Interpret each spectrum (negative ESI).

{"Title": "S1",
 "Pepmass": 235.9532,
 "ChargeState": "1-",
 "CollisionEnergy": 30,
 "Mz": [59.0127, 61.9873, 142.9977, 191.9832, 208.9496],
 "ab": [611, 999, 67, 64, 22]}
Reads as inorganic or metal-containing ion. This scan alone may not settle the call. The spectrum may be mixed. Retention time: 9.0 min.

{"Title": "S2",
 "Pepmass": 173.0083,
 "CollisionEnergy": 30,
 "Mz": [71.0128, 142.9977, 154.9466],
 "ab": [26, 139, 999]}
Composition C6H5O6-; not identified further. This scan alone may not settle the call. Much of the strong signal is not assigned to this ion. The spectrum may be mixed. Retention time: 9.0 min.

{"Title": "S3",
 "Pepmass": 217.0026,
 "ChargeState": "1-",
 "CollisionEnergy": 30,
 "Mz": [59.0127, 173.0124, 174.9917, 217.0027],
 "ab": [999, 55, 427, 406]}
Precursor loses C2H2O to 174.9917. Candidate ion formulas, none certain: C4H11O6P2-, score 0.18. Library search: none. Retention time: 9.0 min.

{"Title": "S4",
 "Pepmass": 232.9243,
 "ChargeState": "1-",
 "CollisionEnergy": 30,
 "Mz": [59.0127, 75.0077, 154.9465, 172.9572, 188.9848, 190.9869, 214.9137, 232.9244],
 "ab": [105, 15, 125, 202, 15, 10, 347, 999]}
Reads as inorganic or metal-containing ion. Retention time: 9.0 min.

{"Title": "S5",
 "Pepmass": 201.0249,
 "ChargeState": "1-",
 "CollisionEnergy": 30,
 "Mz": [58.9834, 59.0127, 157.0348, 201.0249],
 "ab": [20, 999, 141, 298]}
Precursor loses CO2 to 157.0348. No formula scored well. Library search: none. Retention time: 9.0 min.

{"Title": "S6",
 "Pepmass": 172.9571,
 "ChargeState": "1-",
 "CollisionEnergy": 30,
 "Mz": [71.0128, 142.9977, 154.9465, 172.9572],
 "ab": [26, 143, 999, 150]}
Reads as inorganic or metal-containing ion. Retention time: 9.0 min.

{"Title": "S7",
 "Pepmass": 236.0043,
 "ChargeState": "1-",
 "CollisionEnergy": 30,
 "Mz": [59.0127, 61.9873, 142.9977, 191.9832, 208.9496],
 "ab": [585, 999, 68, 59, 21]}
Candidate ion formulas, none certain: C6H6NO9-, score 0.76; C7H10NO4S2-, score 0.23. Under C6H6NO9-: assigned ions: 142.9977 C5H3O5-, 59.0127 C2H3O2-. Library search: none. Retention time: 9.0 min.

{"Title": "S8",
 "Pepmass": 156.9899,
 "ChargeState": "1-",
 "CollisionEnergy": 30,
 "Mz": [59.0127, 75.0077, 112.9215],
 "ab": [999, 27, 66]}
Precursor loses H3PO4 to 59.0127. No formula scored well. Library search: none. Retention time: 9.0 min.

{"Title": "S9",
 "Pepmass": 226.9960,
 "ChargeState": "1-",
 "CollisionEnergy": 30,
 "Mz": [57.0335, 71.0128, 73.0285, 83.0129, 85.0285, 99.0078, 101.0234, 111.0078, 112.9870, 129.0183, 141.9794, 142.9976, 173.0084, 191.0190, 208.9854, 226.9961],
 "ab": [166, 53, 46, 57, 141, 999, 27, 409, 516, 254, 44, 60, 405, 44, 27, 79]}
Likely formula C6H9ClO7 ([M-H]-, ion C6H8ClO7-). Retention time: 9.0 min.
Assigned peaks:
  m/z 226.9961 C6H8ClO7- precursor
  m/z 191.0190 C6H7O7- loss of HCl
  m/z 173.0084 C6H5O6- loss of H3ClO
  m/z 142.9976 C5H3O5- loss of CH5ClO2
  m/z 129.0183 C5H5O4- loss of CH3ClO3
  m/z 112.9870 C4HO4-
  m/z 111.0078 C5H3O3-
  m/z 99.0078 C4H3O3-
  m/z 85.0285 C4H5O2-
  m/z 83.0129 C4H3O2-
  m/z 73.0285 C3H5O2-
  m/z 71.0128 C3H3O2-
  m/z 57.0335 C3H5O-
Structure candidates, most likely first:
  O=C1OC(C(O)CO)C2(O)OC12O as [M+Cl]-, p=0.08
  5-[(1S)-1,2-dihydroxyethyl]-4-hydroperoxyoxolane-2,3-dione, O=C1OC(C(O)CO)C(OO)C1=O as [M+Cl]-, p=0.07
  5-[(1S)-1,2-dihydroxyethyl]-3,3-dihydroxyoxolane-2,4-dione, O=C1OC(C(O)CO)C(=O)C1(O)O as [M+Cl]-, p=0.06
  O=C(O)C(O)C(O)C(Cl)C(O)C(=O)O as [M-H]- (in silico), p=0.04
  other, p=0.75

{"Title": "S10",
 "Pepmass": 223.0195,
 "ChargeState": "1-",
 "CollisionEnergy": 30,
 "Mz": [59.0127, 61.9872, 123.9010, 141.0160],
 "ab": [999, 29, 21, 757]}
Likely salt cluster ion: C6H9O6Na2-. Retention time: 9.0 min.

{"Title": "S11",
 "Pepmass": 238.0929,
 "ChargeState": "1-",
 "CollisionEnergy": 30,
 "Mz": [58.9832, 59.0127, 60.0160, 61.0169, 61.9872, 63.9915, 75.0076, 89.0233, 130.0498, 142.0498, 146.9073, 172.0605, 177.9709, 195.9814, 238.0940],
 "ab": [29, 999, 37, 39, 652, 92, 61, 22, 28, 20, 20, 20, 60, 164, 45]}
Composition C8H16NO7-; not identified further. This scan alone may not settle the call. Retention time: 9.0 min.
Assigned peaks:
  m/z 238.0940 C8H16NO7- precursor
  m/z 75.0076 C2H3O3-
  m/z 59.0127 C2H3O2-

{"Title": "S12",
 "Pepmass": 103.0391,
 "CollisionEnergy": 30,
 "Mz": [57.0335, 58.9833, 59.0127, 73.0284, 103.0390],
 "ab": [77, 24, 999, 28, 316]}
No formula scored well. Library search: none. Retention time: 9.0 min.

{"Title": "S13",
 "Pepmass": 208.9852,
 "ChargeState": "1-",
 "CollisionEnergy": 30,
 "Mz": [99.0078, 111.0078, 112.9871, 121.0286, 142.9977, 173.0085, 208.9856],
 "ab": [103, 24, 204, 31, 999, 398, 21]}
Likely Dehydroascorbic acid, O=C1OC(C(O)CO)C(=O)C1=O (C6H6O6, [M+Cl]-). Retention time: 9.0 min.
Assigned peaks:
  m/z 208.9856 C6H6ClO6- precursor
  m/z 173.0085 C6H5O6- loss of HCl
  m/z 142.9977 C5H3O5- loss of CH3ClO
  m/z 112.9871 C4HO4- loss of C2H5ClO2
  m/z 99.0078 C4H3O3-
Structure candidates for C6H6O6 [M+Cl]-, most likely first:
  Dehydroascorbic acid, O=C1OC(C(O)CO)C(=O)C1=O, p=0.80
  other, p=0.20

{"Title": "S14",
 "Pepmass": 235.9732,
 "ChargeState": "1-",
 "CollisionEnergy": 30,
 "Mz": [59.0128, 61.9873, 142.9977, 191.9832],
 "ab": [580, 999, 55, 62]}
Likely salt cluster ion: C4H8NO6PK-. The spectrum may be mixed. Retention time: 9.0 min.

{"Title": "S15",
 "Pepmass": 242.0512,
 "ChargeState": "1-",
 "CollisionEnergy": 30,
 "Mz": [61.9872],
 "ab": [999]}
Reads as inorganic or metal-containing ion. Retention time: 9.0 min.

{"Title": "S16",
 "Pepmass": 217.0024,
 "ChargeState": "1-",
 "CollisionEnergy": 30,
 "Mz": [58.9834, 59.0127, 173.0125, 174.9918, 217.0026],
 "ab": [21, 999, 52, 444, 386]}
Precursor loses C2H2O to 174.9918. Candidate ion formulas, none certain: C4H11O6P2-, score 0.18. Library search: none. Retention time: 9.1 min.

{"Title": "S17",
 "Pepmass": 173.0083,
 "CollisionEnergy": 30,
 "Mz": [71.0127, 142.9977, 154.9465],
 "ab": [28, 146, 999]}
Composition C6H5O6-; not identified further. This scan alone may not settle the call. Much of the strong signal is not assigned to this ion. The spectrum may be mixed. Retention time: 9.1 min.

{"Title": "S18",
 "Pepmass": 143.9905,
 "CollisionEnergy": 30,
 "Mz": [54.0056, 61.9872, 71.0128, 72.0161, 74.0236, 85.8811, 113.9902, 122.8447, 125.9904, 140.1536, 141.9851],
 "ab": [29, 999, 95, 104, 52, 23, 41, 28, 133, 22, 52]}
No formula scored well. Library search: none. Retention time: 9.1 min.

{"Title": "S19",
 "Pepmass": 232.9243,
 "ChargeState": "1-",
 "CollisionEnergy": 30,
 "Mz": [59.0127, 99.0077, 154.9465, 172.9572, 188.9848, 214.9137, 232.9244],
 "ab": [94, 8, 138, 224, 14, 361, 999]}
Reads as inorganic or metal-containing ion. Retention time: 9.1 min.

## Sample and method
Organism: Mus musculus
Instrument: Thermo Q Exactive HF-X Orbitrap
Preparation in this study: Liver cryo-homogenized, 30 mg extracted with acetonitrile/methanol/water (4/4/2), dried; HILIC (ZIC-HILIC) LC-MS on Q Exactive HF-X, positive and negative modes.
Method: HILIC negative mode
Material: Liver
Extract: acetonitrile/methanol/water 4/4/2
Treatment: fasting 18 h
Genotype: hepatic Pptc7 knockout
Data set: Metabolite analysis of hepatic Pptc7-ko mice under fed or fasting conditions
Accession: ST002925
